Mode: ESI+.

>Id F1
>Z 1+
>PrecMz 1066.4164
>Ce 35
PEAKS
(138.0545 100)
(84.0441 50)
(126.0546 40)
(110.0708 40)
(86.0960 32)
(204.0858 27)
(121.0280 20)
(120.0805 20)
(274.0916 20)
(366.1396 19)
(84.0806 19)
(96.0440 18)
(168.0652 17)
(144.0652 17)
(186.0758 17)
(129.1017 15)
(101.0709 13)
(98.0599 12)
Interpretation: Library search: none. Formula: undetermined. Fragments with one fitting formula: 168.0652 C8H10NO3+, 144.0652 C6H10NO3+, 138.0545 C7H8NO2+, 129.1017 C6H13N2O+, 126.0546 C6H8NO2+, 120.0805 C8H10N+, 110.0708 C5H8N3+, 101.0709 C4H9N2O+, 98.0599 C5H8NO+, 96.0440 C5H6NO+, 86.0960 C5H12N+, 84.0806 C5H10N+, 84.0441 C4H6NO+. RT 7.4 min.

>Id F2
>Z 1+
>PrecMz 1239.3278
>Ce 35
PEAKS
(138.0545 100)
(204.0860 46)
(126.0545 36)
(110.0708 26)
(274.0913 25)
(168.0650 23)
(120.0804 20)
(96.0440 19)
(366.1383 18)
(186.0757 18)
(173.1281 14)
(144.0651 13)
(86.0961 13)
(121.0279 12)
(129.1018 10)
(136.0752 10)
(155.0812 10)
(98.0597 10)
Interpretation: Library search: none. Formula: undetermined. Fragments with one fitting formula: 173.1281 C8H17N2O2+, 168.0650 C8H10NO3+, 155.0812 C7H11N2O2+, 144.0651 C6H10NO3+, 138.0545 C7H8NO2+, 136.0752 C8H10NO+, 129.1018 C6H13N2O+, 126.0545 C6H8NO2+, 120.0804 C8H10N+, 110.0708 C5H8N3+, 98.0597 C5H8NO+, 96.0440 C5H6NO+, 86.0961 C5H12N+. The spectrum may be mixed. RT 7.3 min.

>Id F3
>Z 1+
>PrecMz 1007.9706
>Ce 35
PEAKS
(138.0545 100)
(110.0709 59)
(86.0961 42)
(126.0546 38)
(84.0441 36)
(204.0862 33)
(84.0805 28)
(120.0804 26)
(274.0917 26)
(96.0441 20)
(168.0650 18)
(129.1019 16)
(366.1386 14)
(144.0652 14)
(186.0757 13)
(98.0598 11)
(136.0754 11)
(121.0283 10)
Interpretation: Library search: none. Formula: undetermined. Fragments with one fitting formula: 168.0650 C8H10NO3+, 144.0652 C6H10NO3+, 138.0545 C7H8NO2+, 136.0754 C8H10NO+, 129.1019 C6H13N2O+, 126.0546 C6H8NO2+, 120.0804 C8H10N+, 110.0709 C5H8N3+, 98.0598 C5H8NO+, 96.0441 C5H6NO+, 86.0961 C5H12N+, 84.0805 C5H10N+, 84.0441 C4H6NO+. RT 7.4 min.

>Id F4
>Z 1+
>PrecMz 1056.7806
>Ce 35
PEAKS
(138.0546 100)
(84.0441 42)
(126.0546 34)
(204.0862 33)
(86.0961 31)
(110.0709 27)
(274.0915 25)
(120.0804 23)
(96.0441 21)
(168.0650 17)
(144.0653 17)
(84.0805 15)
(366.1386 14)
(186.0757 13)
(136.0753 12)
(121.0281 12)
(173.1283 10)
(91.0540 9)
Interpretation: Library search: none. Formula: undetermined. Fragments with one fitting formula: 173.1283 C8H17N2O2+, 168.0650 C8H10NO3+, 144.0653 C6H10NO3+, 138.0546 C7H8NO2+, 136.0753 C8H10NO+, 126.0546 C6H8NO2+, 120.0804 C8H10N+, 110.0709 C5H8N3+, 96.0441 C5H6NO+, 91.0540 C7H7+, 86.0961 C5H12N+, 84.0805 C5H10N+, 84.0441 C4H6NO+. RT 7.4 min.

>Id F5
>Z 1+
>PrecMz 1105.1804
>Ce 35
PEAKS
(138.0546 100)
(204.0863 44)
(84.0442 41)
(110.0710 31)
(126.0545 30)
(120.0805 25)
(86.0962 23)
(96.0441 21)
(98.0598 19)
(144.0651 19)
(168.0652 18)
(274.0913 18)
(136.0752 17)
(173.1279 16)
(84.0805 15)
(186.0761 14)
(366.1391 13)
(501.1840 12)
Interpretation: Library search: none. Formula: undetermined. Fragments with one fitting formula: 173.1279 C8H17N2O2+, 168.0652 C8H10NO3+, 144.0651 C6H10NO3+, 138.0546 C7H8NO2+, 136.0752 C8H10NO+, 126.0545 C6H8NO2+, 120.0805 C8H10N+, 110.0710 C5H8N3+, 98.0598 C5H8NO+, 96.0441 C5H6NO+, 86.0962 C5H12N+, 84.0805 C5H10N+, 84.0442 C4H6NO+. RT 7.4 min.

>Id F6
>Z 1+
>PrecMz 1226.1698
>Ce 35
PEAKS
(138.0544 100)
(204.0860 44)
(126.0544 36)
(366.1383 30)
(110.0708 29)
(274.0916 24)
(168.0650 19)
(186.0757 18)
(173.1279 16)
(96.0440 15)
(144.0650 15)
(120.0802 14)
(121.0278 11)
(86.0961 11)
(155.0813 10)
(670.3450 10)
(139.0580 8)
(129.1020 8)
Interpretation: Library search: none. Formula: undetermined. Fragments with one fitting formula: 173.1279 C8H17N2O2+, 168.0650 C8H10NO3+, 155.0813 C7H11N2O2+, 144.0650 C6H10NO3+, 138.0544 C7H8NO2+, 129.1020 C6H13N2O+, 126.0544 C6H8NO2+, 121.0278 C7H5O2+, 120.0802 C8H10N+, 110.0708 C5H8N3+, 96.0440 C5H6NO+, 86.0961 C5H12N+. RT 7.4 min.

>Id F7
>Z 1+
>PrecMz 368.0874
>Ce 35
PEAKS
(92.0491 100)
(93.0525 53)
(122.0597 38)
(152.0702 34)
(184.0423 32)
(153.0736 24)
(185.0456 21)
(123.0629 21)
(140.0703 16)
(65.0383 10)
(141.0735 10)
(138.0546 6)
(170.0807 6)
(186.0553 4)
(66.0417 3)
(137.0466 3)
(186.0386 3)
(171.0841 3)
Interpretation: [M+H]+ of C16H15F2N3O3S; probably Pantoprazole sulfide, COc1ccnc(CSc2nc3ccc(OC(F)F)cc3[nH]2)c1OC or a near isomer. (p = 0.89). RT 7.4 min.
Peaks: m/z 185.0456 C11H7NO2+• | m/z 184.0423 C8H10NO2S+ | m/z 152.0702 C8H10NO2+ | m/z 141.0735 C8H13S+ | m/z 140.0703 C7H10NO2+ | m/z 138.0546 C7H8NO2+ | m/z 122.0597 C7H8NO+ | m/z 92.0491 C6H6N+ | m/z 65.0383 C5H5+
Candidates for C16H15F2N3O3S [M+H]+, with the chance of each: Pantoprazole sulfide, COc1ccnc(CSc2nc3ccc(OC(F)F)cc3[nH]2)c1OC 38% | none of these 62%

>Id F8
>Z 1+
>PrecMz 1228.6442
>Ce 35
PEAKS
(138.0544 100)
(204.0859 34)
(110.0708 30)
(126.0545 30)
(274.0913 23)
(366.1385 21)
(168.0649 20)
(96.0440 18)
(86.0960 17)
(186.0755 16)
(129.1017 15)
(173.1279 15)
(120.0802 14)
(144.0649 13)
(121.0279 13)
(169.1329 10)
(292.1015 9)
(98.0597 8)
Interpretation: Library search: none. Formula: undetermined. Fragments with one fitting formula: 173.1279 C8H17N2O2+, 169.1329 C9H17N2O+, 168.0649 C8H10NO3+, 144.0649 C6H10NO3+, 138.0544 C7H8NO2+, 129.1017 C6H13N2O+, 126.0545 C6H8NO2+, 120.0802 C8H10N+, 110.0708 C5H8N3+, 98.0597 C5H8NO+, 96.0440 C5H6NO+, 86.0960 C5H12N+. RT 7.3 min.

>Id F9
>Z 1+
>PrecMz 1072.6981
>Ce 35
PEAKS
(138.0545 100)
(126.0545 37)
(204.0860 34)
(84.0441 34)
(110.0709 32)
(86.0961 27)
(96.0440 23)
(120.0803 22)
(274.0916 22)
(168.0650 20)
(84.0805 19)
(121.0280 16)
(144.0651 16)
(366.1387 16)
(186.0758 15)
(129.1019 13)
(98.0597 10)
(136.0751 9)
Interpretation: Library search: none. Formula: undetermined. Fragments with one fitting formula: 168.0650 C8H10NO3+, 144.0651 C6H10NO3+, 138.0545 C7H8NO2+, 136.0751 C8H10NO+, 129.1019 C6H13N2O+, 126.0545 C6H8NO2+, 120.0803 C8H10N+, 110.0709 C5H8N3+, 98.0597 C5H8NO+, 96.0440 C5H6NO+, 86.0961 C5H12N+, 84.0805 C5H10N+, 84.0441 C4H6NO+. RT 7.4 min.

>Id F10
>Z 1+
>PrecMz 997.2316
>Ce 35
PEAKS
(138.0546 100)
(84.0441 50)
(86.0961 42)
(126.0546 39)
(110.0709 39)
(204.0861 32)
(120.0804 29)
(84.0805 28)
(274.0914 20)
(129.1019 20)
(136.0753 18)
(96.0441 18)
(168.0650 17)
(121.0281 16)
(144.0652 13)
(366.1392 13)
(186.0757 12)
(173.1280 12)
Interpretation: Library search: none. Formula: undetermined. Fragments with one fitting formula: 173.1280 C8H17N2O2+, 168.0650 C8H10NO3+, 144.0652 C6H10NO3+, 138.0546 C7H8NO2+, 136.0753 C8H10NO+, 129.1019 C6H13N2O+, 126.0546 C6H8NO2+, 120.0804 C8H10N+, 110.0709 C5H8N3+, 96.0441 C5H6NO+, 86.0961 C5H12N+, 84.0805 C5H10N+, 84.0441 C4H6NO+. RT 7.3 min.

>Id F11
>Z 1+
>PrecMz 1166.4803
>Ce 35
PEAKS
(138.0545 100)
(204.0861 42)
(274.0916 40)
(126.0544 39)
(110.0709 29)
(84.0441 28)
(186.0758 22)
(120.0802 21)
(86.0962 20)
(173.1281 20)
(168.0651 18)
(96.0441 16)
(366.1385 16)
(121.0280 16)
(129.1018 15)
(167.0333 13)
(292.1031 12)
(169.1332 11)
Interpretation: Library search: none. Formula: undetermined. Fragments with one fitting formula: 173.1281 C8H17N2O2+, 169.1332 C9H17N2O+, 168.0651 C8H10NO3+, 138.0545 C7H8NO2+, 129.1018 C6H13N2O+, 126.0544 C6H8NO2+, 120.0802 C8H10N+, 110.0709 C5H8N3+, 96.0441 C5H6NO+, 86.0962 C5H12N+, 84.0441 C4H6NO+. RT 7.4 min.

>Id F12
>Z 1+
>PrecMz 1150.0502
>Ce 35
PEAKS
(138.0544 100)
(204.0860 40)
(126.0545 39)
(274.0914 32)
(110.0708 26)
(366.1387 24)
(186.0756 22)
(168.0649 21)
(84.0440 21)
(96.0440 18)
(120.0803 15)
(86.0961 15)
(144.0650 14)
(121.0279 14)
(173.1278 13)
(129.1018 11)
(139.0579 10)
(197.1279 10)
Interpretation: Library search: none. Formula: undetermined. Fragments with one fitting formula: 173.1278 C8H17N2O2+, 168.0649 C8H10NO3+, 144.0650 C6H10NO3+, 138.0544 C7H8NO2+, 129.1018 C6H13N2O+, 126.0545 C6H8NO2+, 120.0803 C8H10N+, 110.0708 C5H8N3+, 96.0440 C5H6NO+, 86.0961 C5H12N+, 84.0440 C4H6NO+. RT 7.4 min.

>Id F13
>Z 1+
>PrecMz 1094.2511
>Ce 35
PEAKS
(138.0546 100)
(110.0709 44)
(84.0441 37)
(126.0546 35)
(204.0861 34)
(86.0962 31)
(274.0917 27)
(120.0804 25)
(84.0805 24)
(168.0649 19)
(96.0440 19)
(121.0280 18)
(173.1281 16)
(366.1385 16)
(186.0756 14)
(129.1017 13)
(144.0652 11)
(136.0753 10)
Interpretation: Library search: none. Formula: undetermined. Fragments with one fitting formula: 173.1281 C8H17N2O2+, 168.0649 C8H10NO3+, 144.0652 C6H10NO3+, 138.0546 C7H8NO2+, 136.0753 C8H10NO+, 129.1017 C6H13N2O+, 126.0546 C6H8NO2+, 120.0804 C8H10N+, 110.0709 C5H8N3+, 96.0440 C5H6NO+, 86.0962 C5H12N+, 84.0805 C5H10N+, 84.0441 C4H6NO+. RT 7.4 min.

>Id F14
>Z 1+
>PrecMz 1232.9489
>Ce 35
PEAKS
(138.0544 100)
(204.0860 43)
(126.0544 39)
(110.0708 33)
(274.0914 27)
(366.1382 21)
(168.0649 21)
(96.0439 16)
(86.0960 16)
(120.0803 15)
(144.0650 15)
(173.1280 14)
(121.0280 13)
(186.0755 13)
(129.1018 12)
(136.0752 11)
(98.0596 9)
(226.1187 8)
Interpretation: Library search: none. Formula: undetermined. Fragments with one fitting formula: 173.1280 C8H17N2O2+, 168.0649 C8H10NO3+, 144.0650 C6H10NO3+, 138.0544 C7H8NO2+, 136.0752 C8H10NO+, 129.1018 C6H13N2O+, 126.0544 C6H8NO2+, 120.0803 C8H10N+, 110.0708 C5H8N3+, 98.0596 C5H8NO+, 96.0439 C5H6NO+, 86.0960 C5H12N+. RT 7.4 min.

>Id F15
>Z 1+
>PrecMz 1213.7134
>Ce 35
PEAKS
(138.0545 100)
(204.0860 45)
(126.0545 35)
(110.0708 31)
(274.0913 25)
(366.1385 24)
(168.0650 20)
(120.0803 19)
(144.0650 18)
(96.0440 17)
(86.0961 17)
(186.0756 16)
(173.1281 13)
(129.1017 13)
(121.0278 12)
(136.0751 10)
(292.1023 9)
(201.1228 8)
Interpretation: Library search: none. Formula: undetermined. Fragments with one fitting formula: 173.1281 C8H17N2O2+, 168.0650 C8H10NO3+, 144.0650 C6H10NO3+, 138.0545 C7H8NO2+, 136.0751 C8H10NO+, 129.1017 C6H13N2O+, 126.0545 C6H8NO2+, 121.0278 C7H5O2+, 120.0803 C8H10N+, 110.0708 C5H8N3+, 96.0440 C5H6NO+, 86.0961 C5H12N+. RT 7.4 min.

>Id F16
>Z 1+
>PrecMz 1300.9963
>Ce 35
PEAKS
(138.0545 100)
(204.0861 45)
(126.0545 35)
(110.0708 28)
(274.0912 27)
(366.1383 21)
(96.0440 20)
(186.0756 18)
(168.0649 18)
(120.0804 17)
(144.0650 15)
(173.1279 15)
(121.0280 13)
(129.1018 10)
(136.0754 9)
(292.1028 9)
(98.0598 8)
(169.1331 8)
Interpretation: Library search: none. Formula: undetermined. Fragments with one fitting formula: 173.1279 C8H17N2O2+, 169.1331 C9H17N2O+, 168.0649 C8H10NO3+, 144.0650 C6H10NO3+, 138.0545 C7H8NO2+, 136.0754 C8H10NO+, 129.1018 C6H13N2O+, 126.0545 C6H8NO2+, 120.0804 C8H10N+, 110.0708 C5H8N3+, 98.0598 C5H8NO+, 96.0440 C5H6NO+. RT 7.4 min.

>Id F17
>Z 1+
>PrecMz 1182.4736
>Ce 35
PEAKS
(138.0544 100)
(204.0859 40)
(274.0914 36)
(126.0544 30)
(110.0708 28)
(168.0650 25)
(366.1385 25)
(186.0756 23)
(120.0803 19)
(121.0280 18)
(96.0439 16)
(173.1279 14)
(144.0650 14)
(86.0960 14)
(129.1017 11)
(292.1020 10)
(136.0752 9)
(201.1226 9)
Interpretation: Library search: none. Formula: undetermined. Fragments with one fitting formula: 173.1279 C8H17N2O2+, 168.0650 C8H10NO3+, 144.0650 C6H10NO3+, 138.0544 C7H8NO2+, 136.0752 C8H10NO+, 129.1017 C6H13N2O+, 126.0544 C6H8NO2+, 120.0803 C8H10N+, 110.0708 C5H8N3+, 96.0439 C5H6NO+, 86.0960 C5H12N+. The spectrum may be mixed. RT 7.4 min.

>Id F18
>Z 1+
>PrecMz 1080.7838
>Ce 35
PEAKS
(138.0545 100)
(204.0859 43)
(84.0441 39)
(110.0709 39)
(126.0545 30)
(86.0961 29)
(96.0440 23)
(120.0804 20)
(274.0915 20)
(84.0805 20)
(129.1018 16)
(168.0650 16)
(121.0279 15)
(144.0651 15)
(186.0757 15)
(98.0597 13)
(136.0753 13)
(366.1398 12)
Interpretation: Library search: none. Formula: undetermined. Fragments with one fitting formula: 168.0650 C8H10NO3+, 144.0651 C6H10NO3+, 138.0545 C7H8NO2+, 136.0753 C8H10NO+, 129.1018 C6H13N2O+, 126.0545 C6H8NO2+, 120.0804 C8H10N+, 110.0709 C5H8N3+, 98.0597 C5H8NO+, 96.0440 C5H6NO+, 86.0961 C5H12N+, 84.0805 C5H10N+, 84.0441 C4H6NO+. RT 7.4 min.

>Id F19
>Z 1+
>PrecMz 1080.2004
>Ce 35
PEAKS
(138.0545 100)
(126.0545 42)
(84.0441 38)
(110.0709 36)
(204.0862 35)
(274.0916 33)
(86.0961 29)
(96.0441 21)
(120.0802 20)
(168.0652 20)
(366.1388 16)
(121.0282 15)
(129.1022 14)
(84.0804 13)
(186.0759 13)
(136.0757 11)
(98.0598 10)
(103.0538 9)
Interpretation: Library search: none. Formula: undetermined. Fragments with one fitting formula: 168.0652 C8H10NO3+, 138.0545 C7H8NO2+, 136.0757 C8H10NO+, 129.1022 C6H13N2O+, 126.0545 C6H8NO2+, 120.0802 C8H10N+, 110.0709 C5H8N3+, 103.0538 C8H7+, 98.0598 C5H8NO+, 96.0441 C5H6NO+, 86.0961 C5H12N+, 84.0804 C5H10N+, 84.0441 C4H6NO+. RT 7.4 min.

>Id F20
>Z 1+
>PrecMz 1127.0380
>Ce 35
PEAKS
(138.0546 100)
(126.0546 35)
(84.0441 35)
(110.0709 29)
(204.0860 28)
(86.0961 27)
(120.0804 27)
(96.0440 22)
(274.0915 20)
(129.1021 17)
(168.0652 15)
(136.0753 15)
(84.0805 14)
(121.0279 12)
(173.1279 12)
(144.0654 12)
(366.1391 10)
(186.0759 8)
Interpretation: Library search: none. Formula: undetermined. Fragments with one fitting formula: 173.1279 C8H17N2O2+, 168.0652 C8H10NO3+, 144.0654 C6H10NO3+, 138.0546 C7H8NO2+, 136.0753 C8H10NO+, 129.1021 C6H13N2O+, 126.0546 C6H8NO2+, 120.0804 C8H10N+, 110.0709 C5H8N3+, 96.0440 C5H6NO+, 86.0961 C5H12N+, 84.0805 C5H10N+, 84.0441 C4H6NO+. RT 7.3 min.

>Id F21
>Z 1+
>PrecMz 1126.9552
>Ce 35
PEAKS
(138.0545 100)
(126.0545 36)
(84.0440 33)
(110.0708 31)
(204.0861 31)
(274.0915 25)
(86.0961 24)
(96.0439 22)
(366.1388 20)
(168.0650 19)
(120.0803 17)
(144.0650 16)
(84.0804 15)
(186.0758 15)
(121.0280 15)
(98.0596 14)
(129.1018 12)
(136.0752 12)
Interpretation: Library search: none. Formula: undetermined. Fragments with one fitting formula: 168.0650 C8H10NO3+, 144.0650 C6H10NO3+, 138.0545 C7H8NO2+, 136.0752 C8H10NO+, 129.1018 C6H13N2O+, 126.0545 C6H8NO2+, 120.0803 C8H10N+, 110.0708 C5H8N3+, 98.0596 C5H8NO+, 96.0439 C5H6NO+, 86.0961 C5H12N+, 84.0804 C5H10N+, 84.0440 C4H6NO+. RT 7.4 min.

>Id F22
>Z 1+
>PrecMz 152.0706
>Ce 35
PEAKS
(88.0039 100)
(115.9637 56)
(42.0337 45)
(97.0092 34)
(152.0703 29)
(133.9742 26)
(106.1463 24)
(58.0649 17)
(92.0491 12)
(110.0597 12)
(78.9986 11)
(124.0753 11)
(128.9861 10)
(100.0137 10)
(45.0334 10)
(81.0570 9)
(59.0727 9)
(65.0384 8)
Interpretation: Best ion formula, uncertain: C8H10NO2+. Possibly formed in the source. Some main peaks are unassigned, so the spectrum may be mixed. RT 7.4 min.

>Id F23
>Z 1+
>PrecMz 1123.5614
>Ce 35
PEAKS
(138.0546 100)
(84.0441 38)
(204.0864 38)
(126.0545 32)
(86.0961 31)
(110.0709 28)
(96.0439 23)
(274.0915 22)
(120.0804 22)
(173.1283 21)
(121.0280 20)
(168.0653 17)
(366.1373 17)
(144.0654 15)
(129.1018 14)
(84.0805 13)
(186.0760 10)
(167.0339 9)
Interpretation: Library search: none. Formula: undetermined. Fragments with one fitting formula: 173.1283 C8H17N2O2+, 168.0653 C8H10NO3+, 144.0654 C6H10NO3+, 138.0546 C7H8NO2+, 129.1018 C6H13N2O+, 126.0545 C6H8NO2+, 120.0804 C8H10N+, 110.0709 C5H8N3+, 96.0439 C5H6NO+, 86.0961 C5H12N+, 84.0805 C5H10N+, 84.0441 C4H6NO+. RT 7.3 min.

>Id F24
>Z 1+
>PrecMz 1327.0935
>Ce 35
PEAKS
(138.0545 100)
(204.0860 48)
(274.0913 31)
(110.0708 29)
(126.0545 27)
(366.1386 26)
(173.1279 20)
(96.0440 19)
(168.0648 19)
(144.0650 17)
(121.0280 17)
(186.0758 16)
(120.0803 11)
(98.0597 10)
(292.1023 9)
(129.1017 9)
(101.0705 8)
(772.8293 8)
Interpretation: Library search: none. Formula: undetermined. Fragments with one fitting formula: 173.1279 C8H17N2O2+, 168.0648 C8H10NO3+, 144.0650 C6H10NO3+, 138.0545 C7H8NO2+, 129.1017 C6H13N2O+, 126.0545 C6H8NO2+, 120.0803 C8H10N+, 110.0708 C5H8N3+, 101.0705 C4H9N2O+, 98.0597 C5H8NO+, 96.0440 C5H6NO+. RT 7.4 min.

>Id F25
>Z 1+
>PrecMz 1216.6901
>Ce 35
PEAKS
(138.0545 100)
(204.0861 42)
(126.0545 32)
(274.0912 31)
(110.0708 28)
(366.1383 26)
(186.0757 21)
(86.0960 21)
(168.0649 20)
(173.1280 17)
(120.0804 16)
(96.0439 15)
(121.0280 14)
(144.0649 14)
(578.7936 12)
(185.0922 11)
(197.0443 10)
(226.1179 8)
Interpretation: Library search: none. Formula: undetermined. Fragments with one fitting formula: 173.1280 C8H17N2O2+, 168.0649 C8H10NO3+, 144.0649 C6H10NO3+, 138.0545 C7H8NO2+, 126.0545 C6H8NO2+, 120.0804 C8H10N+, 110.0708 C5H8N3+, 96.0439 C5H6NO+, 86.0960 C5H12N+. RT 7.3 min.

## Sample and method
Organism: Homo sapiens
Instrument: Thermo Orbitrap Fusion Lumos Tribrid
Material: bone marrow serum
Treatment: CD19 CAR T cell therapy
Clinical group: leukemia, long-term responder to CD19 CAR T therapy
Method: reversed-phase positive
Time: day 28 after CAR T infusion
Sample metadata: outcome: Long-term responders
Data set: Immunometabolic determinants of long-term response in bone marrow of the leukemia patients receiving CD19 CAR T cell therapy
